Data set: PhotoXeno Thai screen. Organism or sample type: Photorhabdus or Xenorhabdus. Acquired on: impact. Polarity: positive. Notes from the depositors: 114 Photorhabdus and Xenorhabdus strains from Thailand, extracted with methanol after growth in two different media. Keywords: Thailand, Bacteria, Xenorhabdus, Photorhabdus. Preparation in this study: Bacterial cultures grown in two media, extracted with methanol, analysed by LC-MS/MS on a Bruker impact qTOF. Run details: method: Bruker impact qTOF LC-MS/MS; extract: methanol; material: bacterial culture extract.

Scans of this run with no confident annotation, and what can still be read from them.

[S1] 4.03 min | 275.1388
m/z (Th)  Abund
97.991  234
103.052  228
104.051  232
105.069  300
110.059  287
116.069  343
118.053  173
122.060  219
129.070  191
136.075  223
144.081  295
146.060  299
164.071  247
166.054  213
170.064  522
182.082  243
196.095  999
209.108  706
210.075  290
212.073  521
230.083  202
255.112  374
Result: Losses from the precursor: C2H7N to 230.083. Low-mass fragments fit 116.069 C5H10NO2+. Formula candidates: C12H23N2O3S+, score 0.10. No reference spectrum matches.

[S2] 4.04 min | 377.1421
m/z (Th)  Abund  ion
99.042  67  C5H7O2+
120.080  81  C8H10N+
128.106  86  C7H14NO+
129.102  48  C6H13N2O+
132.100  71  C6H14NO2+
134.026  43
144.079  58
157.075  47  C10H9N2+
158.117  69  C8H16NO2+
172.087  226  C10H10N3+
173.090  40
195.074  43  C9H11N2O3+
198.066  126  C11H8N3O+
200.082  66
216.077  59
243.088  999  C12H11N4O2+
244.092  187
377.146  385  C17H21N4O6+ precursor
Result: Likely Riboflavin, Cc1cc2nc3c(=O)[nH]c(=O)nc-3n(CC(O)C(O)C(O)CO)c2cc1C (C17H20N4O6, [M+H]+). Likely class: Pteridines and derivatives. Confidence 0.88.
Ranked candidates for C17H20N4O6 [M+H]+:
- Riboflavin, Cc1cc2nc3c(=O)[nH]c(=O)nc-3n(CC(O)C(O)C(O)CO)c2cc1C (0.88)
- other (0.12)

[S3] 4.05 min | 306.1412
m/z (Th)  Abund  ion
105.069  59  C8H9+
115.051  78  C4H7N2O2+
117.058  82
117.068  82  C9H9+
118.063  75  C8H8N+
129.069  79  C10H9+
131.975  77
132.064  104  C5H10NO3+
132.080  124  C9H10N+
141.970  63
143.074  69
144.080  999
145.083  101
146.059  193  C9H8NO+
146.095  197  C10H12N+
156.080  370  C11H10N+
158.095  102  C11H12N+
173.107  167  C11H13N2+
174.091  75  C11H12NO+
184.076  110  C12H10NO+
202.086  743  C12H12NO2+
203.090  92
Result: Tentative composition C15H20N3O4+. Confidence 0.56.
Ranked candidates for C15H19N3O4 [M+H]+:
- CC(c1c[nH]c2ccccc12)C(NC(=O)C(N)CO)C(=O)O (in silico) (0.12)
- other (0.88)

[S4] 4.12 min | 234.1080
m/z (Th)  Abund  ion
100.038  194  C4H6NO2+
100.111  240
103.053  99  C8H7+
105.068  126  C8H9+
115.052  299  C9H7+
118.062  117
120.079  228  C8H10N+
128.061  154
129.069  448  C10H9+
130.064  193  C9H8N+
131.072  316
132.080  157  C9H10N+
133.064  142  C9H9O+
142.066  275  C10H8N+ loss of C3H8O3
144.081  128
146.060  142  C9H8NO+ loss of C4H8O2
146.096  291  C10H12N+ loss of C3H4O3
155.060  87
159.069  148
162.055  183  C9H8NO2+ loss of C4H8O
174.091  999  C11H12NO+ loss of C2H4O2
177.138  89
Result: Tentative composition C13H16NO3+. This scan alone may not settle the call. Confidence 0.68.

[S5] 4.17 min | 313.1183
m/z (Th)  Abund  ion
103.020  238  C4H7OS+
103.053  118  C8H7+
105.069  177  C8H9+
120.080  999  C8H10N+
122.059  225  C7H8NO+
128.049  158  C9H6N+
132.081  92  C9H10N+
146.059  341  C9H8NO+
147.062  78
152.070  79  C8H10NO2+
153.102  75  C8H13N2O+
154.086  248  C8H12NO2+
164.071  86
166.050  94  C8H8NO3+
166.087  139
174.091  86  C11H12NO+
178.087  117
192.065  78  C10H10NO3+
239.118  135  C12H19N2OS+ loss of C2H2O3
257.128  86  C12H21N2O2S+ loss of C2O2
281.127  87
299.140  120
Result: C14H21N2O4S+; most likely C14H20N2O4S as [M+H]+. No structure assigned. This scan alone may not settle the call. Confidence 0.71.

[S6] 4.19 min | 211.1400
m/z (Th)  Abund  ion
97.074  227  C5H9N2+
98.059  999  C5H8NO+
103.052  121  C8H7+
109.076  103  C6H9N2+
110.059  150  C6H8NO+
114.091  335  C6H12NO+ loss of C5H7NO
119.071  131
120.043  158
120.081  178  C8H10N+ loss of C3H9NO2
125.070  98  C6H9N2O+ loss of C5H10O
138.127  305  C9H16N+ loss of C2H3NO2
139.086  127  C7H11N2O+ loss of C4H8O
141.102  158  C7H13N2O+ loss of C4H6O
144.082  91
151.076  91  C9H11O2+ loss of C2H8N2
153.065  223  C7H9N2O2+ loss of C4H10
154.073  675
155.154  191  C9H19N2+ loss of C2O2
164.071  251
183.147  344  C10H19N2O+ loss of CO
191.085  103
211.144  572  C11H19N2O2+ precursor
Result: C11H19N2O2+; most likely C11H18N2O2 as [M+H]+. No structure assigned. Confidence 0.78.
Ranked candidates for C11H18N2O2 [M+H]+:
- Cyclo(proline-leucine), CC(C)CC1NC(=O)C2CCCN2C1=O (0.20)
- other (0.80)

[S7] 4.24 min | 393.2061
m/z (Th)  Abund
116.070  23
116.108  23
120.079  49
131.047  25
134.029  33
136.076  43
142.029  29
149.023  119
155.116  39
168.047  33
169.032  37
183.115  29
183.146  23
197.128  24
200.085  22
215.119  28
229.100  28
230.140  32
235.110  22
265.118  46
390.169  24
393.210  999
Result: Low-mass fragments fit 116.070 C5H10NO2+. No confident formula. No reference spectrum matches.

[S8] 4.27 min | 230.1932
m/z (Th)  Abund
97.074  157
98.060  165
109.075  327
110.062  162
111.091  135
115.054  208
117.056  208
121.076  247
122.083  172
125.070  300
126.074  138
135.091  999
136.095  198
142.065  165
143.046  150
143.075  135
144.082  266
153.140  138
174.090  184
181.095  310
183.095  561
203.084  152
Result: No confident formula. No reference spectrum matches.

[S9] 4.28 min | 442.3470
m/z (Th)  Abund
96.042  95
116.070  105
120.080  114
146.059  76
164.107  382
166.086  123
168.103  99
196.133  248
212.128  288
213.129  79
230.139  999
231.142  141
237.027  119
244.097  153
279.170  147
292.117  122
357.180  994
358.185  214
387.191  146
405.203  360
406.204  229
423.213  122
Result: Low-mass fragments fit 116.070 C5H10NO2+. No confident formula. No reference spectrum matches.

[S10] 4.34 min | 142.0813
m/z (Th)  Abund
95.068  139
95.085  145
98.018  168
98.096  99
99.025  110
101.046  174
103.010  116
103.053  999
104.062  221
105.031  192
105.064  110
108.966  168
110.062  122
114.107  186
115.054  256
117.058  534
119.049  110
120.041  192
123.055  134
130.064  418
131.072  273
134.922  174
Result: No confident formula. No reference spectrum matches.

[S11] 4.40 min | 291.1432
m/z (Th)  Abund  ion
114.091  677  C6H12NO+
118.067  395
120.080  463  C8H10N+
129.069  207  C10H9+
142.086  379  C7H12NO2+
144.081  739
146.059  208  C9H8NO+
146.096  236  C10H12N+
156.081  241  C11H10N+
157.063  214  C11H9O+
166.087  281  C9H12NO2+
174.090  339  C11H12NO+
201.103  321  C12H13N2O+ loss of C2H6N2O2
202.087  999  C12H12NO2+ loss of C2H7N3O
211.143  448
217.136  283
229.095  224  C13H13N2O2+ loss of CH6N2O
230.200  331
247.132  247
271.108  225
289.119  283
289.159  310
Result: Tentative composition C14H19N4O3+. Confidence 0.51.

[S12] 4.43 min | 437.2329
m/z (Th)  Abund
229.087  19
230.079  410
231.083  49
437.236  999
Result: [M+Na]+ of C18H38O10; probably Nonaethylene glycol, OCCOCCOCCOCCOCCOCCOCCOCCOCCO or a near isomer. This ion alone may not settle the call. Confidence 0.75.

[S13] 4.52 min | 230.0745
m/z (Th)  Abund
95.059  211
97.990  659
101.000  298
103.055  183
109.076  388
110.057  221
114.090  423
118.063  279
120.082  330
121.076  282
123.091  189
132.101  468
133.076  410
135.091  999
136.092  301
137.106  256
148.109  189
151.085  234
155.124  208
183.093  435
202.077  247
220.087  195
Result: Tentative composition C11H13NNaO3+. This ion alone may not settle the call. Some main peaks are unassigned, so the spectrum may be mixed.

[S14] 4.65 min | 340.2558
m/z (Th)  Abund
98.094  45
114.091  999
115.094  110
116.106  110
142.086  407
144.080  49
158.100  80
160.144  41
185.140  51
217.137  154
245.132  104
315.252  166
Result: Formula candidates: C18H34N3O3+, score 0.16. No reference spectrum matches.

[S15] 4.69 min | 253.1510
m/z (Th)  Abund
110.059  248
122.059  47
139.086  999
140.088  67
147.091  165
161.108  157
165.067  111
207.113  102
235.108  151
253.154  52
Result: Formula candidates: C13H21N2O3+, score 0.13. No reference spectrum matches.
